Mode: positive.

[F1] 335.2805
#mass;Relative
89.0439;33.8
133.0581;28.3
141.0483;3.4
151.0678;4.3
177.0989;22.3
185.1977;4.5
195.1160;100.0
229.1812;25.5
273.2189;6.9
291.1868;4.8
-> The ion is C18H39O5+. This scan alone may not settle the call. Much of the strong signal is not assigned to this ion. Retention time: 6.5 min.

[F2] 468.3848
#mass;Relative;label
102.0911;100.0;C5H12NO+
104.0734;6.0;
160.1149;3.4;
184.0278;14.6;
423.3362;20.6;
450.3304;39.8;
451.3631;11.4;
-> Best ion formula, uncertain: C31H50NO2+. Retention time: 6.5 min.

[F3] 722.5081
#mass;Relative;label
115.9683;3.2;
117.0920;3.5;
121.0656;14.2;C8H9O+
131.0716;8.8;C6H11O3+
133.0866;100.0;C6H13O3+
147.0817;14.0;C10H11O+
149.0975;7.8;C10H13O+
163.1143;5.6;
165.0915;17.5;C10H13O2+
177.1133;26.1;C8H17O4+
184.0737;3.7;
209.1195;5.6;
226.7451;3.1;
247.2068;53.4;C17H27O+
273.2242;7.0;
277.2274;3.2;
289.9677;3.1;
291.2334;61.0;C19H31O2+
335.2613;3.4;
423.1421;3.3;
469.1900;3.6;
483.1848;4.0;
678.8320;3.4;
-> Tentatively CCCCCCCCCc1ccc(OCCOCCOCCOCCOCCOCCOCCOCCOCCOCCOCCO)cc1 or a related isomer (C37H68O12, [M+NH4]+). Class: Phenol ethers. Retention time: 6.5 min.
Ranked candidates for C37H68O12 [M+NH4]+: CCCCCCCCCc1ccc(OCCOCCOCCOCCOCCOCCOCCOCCOCCOCCOCCO)cc1 (0.39); CCCCCCC(C)(C)c1ccc(OCCOCCOCCOCCOCCOCCOCCOCCOCCOCCOCCO)cc1 (0.05); CCC(C)CCC(CC)c1ccc(OCCOCCOCCOCCOCCOCCOCCOCCOCCOCCOCCO)cc1 (0.05); CCCCCC(C)(CC)c1ccc(OCCOCCOCCOCCOCCOCCOCCOCCOCCOCCOCCO)cc1 (0.04); other (0.47)

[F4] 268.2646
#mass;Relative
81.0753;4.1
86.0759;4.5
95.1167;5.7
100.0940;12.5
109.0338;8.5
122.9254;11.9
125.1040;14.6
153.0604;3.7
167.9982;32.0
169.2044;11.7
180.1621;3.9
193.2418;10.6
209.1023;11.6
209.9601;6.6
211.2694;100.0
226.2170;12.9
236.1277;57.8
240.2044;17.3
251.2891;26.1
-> Best ion formula, uncertain: C17H34NO+. This scan alone may not settle the call. Much of the strong signal is not assigned to this ion. Retention time: 6.5 min.

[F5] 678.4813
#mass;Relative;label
121.0655;14.5;C8H9O+
131.0704;7.9;C6H11O3+
133.0866;100.0;C6H13O3+
147.0809;6.8;C10H11O+
149.0966;6.2;C10H13O+
165.0920;17.6;C10H13O2+
175.0972;6.7;C8H15O4+
177.1131;28.5;C8H17O4+
184.0738;5.1;
191.1069;6.6;C12H15O2+
209.1177;9.5;C12H17O3+
211.1335;4.7;C12H19O3+
221.1380;4.9;
247.2068;33.8;C17H27O+
256.8722;14.0;
273.2225;6.9;C19H29O+
274.8829;39.5;
289.2535;3.8;
291.2332;66.0;C19H31O2+
292.8942;7.7;
317.2505;3.5;
335.2594;6.3;C21H35O3+
467.1081;18.7;
468.1085;19.4;
486.1239;3.9;
661.4496;4.5;
678.4852;4.1;precursor
-> Tentatively CCCCCCCCCc1ccc(OCCOCCOCCOCCOCCOCCOCCOCCOCCOCCO)cc1 or a related isomer (C35H64O11, [M+NH4]+). Class: Phenol ethers. Retention time: 6.6 min.
Ranked candidates for C35H64O11 [M+NH4]+: CCCCCCCCCc1ccc(OCCOCCOCCOCCOCCOCCOCCOCCOCCOCCO)cc1 (0.34); CC(C)CC(C)CC(C)c1ccc(OCCOCCOCCOCCOCCOCCOCCOCCOCCOCCO)cc1 (0.06); CCC(C)CCC(CC)c1ccc(OCCOCCOCCOCCOCCOCCOCCOCCOCCOCCO)cc1 (0.06); CCCCCCC(C)(C)c1ccc(OCCOCCOCCOCCOCCOCCOCCOCCOCCOCCO)cc1 (0.04); CC(C)CCCCCCc1ccc(OCCOCCOCCOCCOCCOCCOCCOCCOCCOCCO)cc1 (0.03); other (0.47)

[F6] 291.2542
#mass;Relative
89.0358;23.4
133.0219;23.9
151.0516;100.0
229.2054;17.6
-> Best ion formula, uncertain: C16H35O4+. This scan alone may not settle the call. Much of the strong signal is not assigned to this ion. Retention time: 6.6 min.

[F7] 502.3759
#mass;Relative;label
103.0392;4.4;C4H7O3+
121.0655;35.8;C8H9O+
133.0866;100.0;
147.0807;10.1;C10H11O+
149.0963;3.2;
165.0918;54.7;C10H13O2+
165.8246;3.1;
177.1128;23.9;
209.1178;32.9;C12H17O3+
247.2063;37.1;C17H27O+
264.2699;5.4;C18H34N+
271.1550;7.7;C14H23O5+
291.2329;69.9;
315.1813;6.9;C16H27O6+
324.0384;3.8;
333.0904;3.3;
359.2085;35.3;C18H31O7+
361.2779;4.3;
423.2404;34.4;
485.3495;6.9;C27H49O7+
490.0822;4.0;
-> Tentatively CCCCCCCCCc1ccc(OCCOCCOCCOCCOCCOCCO)cc1 or a related isomer (C27H48O7, [M+NH4]+). Class: Benzene and substituted derivatives. Retention time: 6.6 min.
Ranked candidates for C27H48O7 [M+NH4]+: CCCCCCCCCc1ccc(OCCOCCOCCOCCOCCOCCO)cc1 (0.37); CCCCCCC(C)(C)c1ccc(OCCOCCOCCOCCOCCOCCO)cc1 (0.29); CCC(C)CCC(CC)c1ccc(OCCOCCOCCOCCOCCOCCO)cc1 (0.04); other (0.30)

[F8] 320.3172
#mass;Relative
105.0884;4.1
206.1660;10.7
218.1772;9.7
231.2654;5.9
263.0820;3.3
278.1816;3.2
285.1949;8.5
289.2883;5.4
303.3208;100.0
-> Best ion formula, uncertain: C18H42NO3+. Another ion of the same compound would help confirm this. Much of the strong signal is not assigned to this ion. Retention time: 6.7 min.

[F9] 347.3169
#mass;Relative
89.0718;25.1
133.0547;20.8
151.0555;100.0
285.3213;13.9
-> The ion is C20H43O4+. This scan alone may not settle the call. Retention time: 6.8 min.

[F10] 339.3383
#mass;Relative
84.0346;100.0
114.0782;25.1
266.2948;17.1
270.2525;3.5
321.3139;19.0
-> The ion is C21H43N2O+. This scan alone may not settle the call. Much of the strong signal is not assigned to this ion. Retention time: 6.8 min.

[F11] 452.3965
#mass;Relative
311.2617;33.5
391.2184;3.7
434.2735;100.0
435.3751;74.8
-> The ion is C24H54NO6+. This scan alone may not settle the call. Much of the strong signal is not assigned to this ion. Retention time: 6.8 min.

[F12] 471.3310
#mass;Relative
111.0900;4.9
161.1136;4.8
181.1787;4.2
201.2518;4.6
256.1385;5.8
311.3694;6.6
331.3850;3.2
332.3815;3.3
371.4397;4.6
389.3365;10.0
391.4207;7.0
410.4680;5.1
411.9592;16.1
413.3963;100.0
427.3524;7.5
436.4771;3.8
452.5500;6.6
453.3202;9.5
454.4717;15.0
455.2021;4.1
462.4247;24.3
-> The ion is C24H48NaO7+. Another ion of the same compound would help confirm this. Retention time: 6.9 min.

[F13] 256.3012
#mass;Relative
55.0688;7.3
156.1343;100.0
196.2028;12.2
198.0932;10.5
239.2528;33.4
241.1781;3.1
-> Best ion formula, uncertain: C17H38N+. Much of the strong signal is not assigned to this ion. Retention time: 7.0 min.

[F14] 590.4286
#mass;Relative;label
121.0652;20.9;C8H9O+
133.0865;100.0;
147.0813;12.2;C10H11O+
149.0978;4.5;
163.1136;5.7;
165.0915;33.2;C10H13O2+
177.1125;22.7;
209.1178;11.3;C12H17O3+
211.1344;3.2;
245.1918;3.4;
247.2065;47.3;C17H27O+
273.2236;4.4;
291.2329;77.3;C19H31O2+
335.2614;4.2;
360.9995;3.4;
397.2050;3.6;
433.2419;3.4;
447.2643;6.8;
471.2664;4.0;
542.0165;3.6;
-> Tentatively CCCCCCCCCc1ccc(OCCOCCOCCOCCOCCOCCOCCOCCO)cc1 or a related isomer (C31H56O9, [M+NH4]+). Retention time: 7.0 min.
Ranked candidates for C31H56O9 [M+NH4]+: CCCCCCCCCc1ccc(OCCOCCOCCOCCOCCOCCOCCOCCO)cc1 (0.29); CCC(C)CCC(CC)c1ccc(OCCOCCOCCOCCOCCOCCOCCOCCO)cc1 (0.04); CCCCCCC(C)(C)c1ccc(OCCOCCOCCOCCOCCOCCOCCOCCO)cc1 (0.04); CCCCC(CCCC)c1ccc(OCCOCCOCCOCCOCCOCCOCCOCCO)cc1 (0.03); other (0.60)

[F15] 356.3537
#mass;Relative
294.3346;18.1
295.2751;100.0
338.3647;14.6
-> The ion is C22H46NO2+. Much of the strong signal is not assigned to this ion. Retention time: 7.0 min.

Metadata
Source: Homo sapiens
Mass spectrometer: LTQ Orbitrap Velos
Study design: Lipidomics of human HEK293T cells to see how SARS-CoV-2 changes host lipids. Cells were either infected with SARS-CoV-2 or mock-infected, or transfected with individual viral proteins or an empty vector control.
Run details: treatment: viral protein NSP13 plasmid; material: cells; time: 48 h; strain: HEK293T
Study: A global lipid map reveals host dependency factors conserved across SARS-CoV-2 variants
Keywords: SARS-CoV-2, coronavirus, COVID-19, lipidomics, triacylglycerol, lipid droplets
